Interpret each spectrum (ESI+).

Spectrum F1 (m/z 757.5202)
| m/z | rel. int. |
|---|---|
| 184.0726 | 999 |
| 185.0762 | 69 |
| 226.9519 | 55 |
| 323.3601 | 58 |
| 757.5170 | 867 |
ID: Best ion formula, uncertain: C41H75NO9P+. Class: Glycerophospholipids. The selected precursor is its M+1 isotope peak. Estimated probability 0.86. RT = 590 s

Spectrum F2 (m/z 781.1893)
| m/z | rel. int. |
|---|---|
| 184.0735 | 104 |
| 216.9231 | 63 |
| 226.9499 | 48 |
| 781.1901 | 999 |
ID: Reads as siloxane background ion. This scan alone may not settle the call. Estimated probability 0.93. RT = 629 s

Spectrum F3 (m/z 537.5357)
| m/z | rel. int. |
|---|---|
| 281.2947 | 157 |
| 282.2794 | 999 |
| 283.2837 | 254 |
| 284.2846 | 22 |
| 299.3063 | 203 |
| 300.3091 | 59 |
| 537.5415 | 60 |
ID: Tentatively N-[2-(hexadecanoylamino)ethyl]hexadecanamide, CCCCCCCCCCCCCCCC(=O)NCCNC(=O)CCCCCCCCCCCCCCC or a related isomer (C34H68N2O2, [M+H]+). Class: Fatty Acyls. Estimated probability 0.68. RT = 718 s.
Chance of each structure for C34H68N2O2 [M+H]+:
N-[2-(hexadecanoylamino)ethyl]hexadecanamide, CCCCCCCCCCCCCCCC(=O)NCCNC(=O)CCCCCCCCCCCCCCC, p=0.68
something else, p=0.32
Fragment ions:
m/z 537.5415 C34H69N2O2+ precursor
m/z 299.3063 C18H39N2O+
m/z 282.2794 C18H36NO+
m/z 281.2947 C18H37N2+

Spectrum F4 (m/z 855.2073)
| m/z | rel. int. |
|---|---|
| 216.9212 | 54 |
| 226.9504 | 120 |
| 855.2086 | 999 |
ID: Reads as siloxane background ion. This scan alone may not settle the call. Estimated probability 0.93. RT = 655 s

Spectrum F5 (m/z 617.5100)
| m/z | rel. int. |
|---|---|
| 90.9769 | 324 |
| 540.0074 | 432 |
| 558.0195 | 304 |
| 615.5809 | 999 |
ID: Reads as inorganic or metal-containing ion. This scan alone may not settle the call. Estimated probability 0.78. RT = 762 s

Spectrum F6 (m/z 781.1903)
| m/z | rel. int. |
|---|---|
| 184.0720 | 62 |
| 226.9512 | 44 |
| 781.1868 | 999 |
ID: Reads as siloxane background ion. This scan alone may not settle the call. Estimated probability 0.93. RT = 627 s

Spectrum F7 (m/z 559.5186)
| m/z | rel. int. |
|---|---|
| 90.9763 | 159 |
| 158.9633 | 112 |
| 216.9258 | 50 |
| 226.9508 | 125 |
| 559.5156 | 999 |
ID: The ion is C34H68N2NaO2+. This ion alone may not settle the call. RT = 712 s

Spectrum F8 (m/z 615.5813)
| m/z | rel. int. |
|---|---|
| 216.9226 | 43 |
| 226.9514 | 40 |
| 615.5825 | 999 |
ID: Reads as inorganic or metal-containing ion. This scan alone may not settle the call. Estimated probability 0.78. RT = 708 s

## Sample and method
Source given for the study: food metagenome
Instrument: maXis
Extract: ethanol
Method: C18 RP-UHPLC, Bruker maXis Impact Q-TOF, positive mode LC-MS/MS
Material: food and beverage
Data set: Global Foodomics dataset 3500
